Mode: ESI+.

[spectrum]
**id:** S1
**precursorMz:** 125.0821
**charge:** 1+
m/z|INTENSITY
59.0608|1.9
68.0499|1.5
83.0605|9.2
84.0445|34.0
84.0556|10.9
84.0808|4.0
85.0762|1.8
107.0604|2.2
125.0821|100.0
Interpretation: Ion formula C5H9N4+; adduct and structure open. Observed at 11.8 min.

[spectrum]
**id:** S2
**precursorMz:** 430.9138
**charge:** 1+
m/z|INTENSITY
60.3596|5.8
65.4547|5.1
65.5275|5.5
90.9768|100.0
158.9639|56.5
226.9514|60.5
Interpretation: Likely salt cluster ion: C6H6O12Na7+. (p = 0.84). Observed at 11.1 min.

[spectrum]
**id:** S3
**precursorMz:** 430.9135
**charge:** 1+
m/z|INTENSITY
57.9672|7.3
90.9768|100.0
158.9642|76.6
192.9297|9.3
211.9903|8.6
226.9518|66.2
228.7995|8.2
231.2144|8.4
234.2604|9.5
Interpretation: Likely salt cluster ion: C6H6O12Na7+. (p = 0.84). Observed at 10.6 min.

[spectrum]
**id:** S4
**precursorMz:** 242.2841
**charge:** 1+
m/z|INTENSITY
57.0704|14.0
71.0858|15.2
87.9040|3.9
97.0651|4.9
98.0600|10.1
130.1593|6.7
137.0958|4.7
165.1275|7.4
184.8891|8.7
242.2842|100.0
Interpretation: Ion formula C16H36N+; adduct and structure open. Observed at 11.8 min.

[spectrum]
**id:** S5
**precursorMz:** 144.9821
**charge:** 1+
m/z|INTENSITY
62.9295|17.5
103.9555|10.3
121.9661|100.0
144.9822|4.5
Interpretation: Likely inorganic or metal-containing ion. (p = 0.80). Observed at 11.0 min.

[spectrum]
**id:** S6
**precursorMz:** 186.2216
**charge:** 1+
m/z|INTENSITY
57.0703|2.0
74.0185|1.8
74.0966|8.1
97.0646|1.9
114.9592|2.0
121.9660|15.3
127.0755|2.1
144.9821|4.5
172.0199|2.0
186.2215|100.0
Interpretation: Best ion formula, uncertain: C12H28N+. Observed at 11.8 min.

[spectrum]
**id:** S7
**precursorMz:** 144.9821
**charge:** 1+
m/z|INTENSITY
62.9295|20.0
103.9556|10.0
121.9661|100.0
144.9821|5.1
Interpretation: Likely inorganic or metal-containing ion. (p = 0.80). Observed at 11.5 min.

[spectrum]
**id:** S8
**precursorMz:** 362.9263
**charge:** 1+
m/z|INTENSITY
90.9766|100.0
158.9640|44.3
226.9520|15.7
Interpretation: Likely salt cluster ion: C5H5O10Na6+. (p = 0.94). Observed at 11.7 min.

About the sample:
Mass spectrometer: Q Exactive
Study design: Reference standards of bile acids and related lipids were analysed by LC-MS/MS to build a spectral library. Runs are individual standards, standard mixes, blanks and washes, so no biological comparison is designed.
Run type: standard
Material: deoxycholic acid
Method: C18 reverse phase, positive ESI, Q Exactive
Data set: ONR Primary Bile acids
Tags: GNPS, Metabolomics, Bile acids
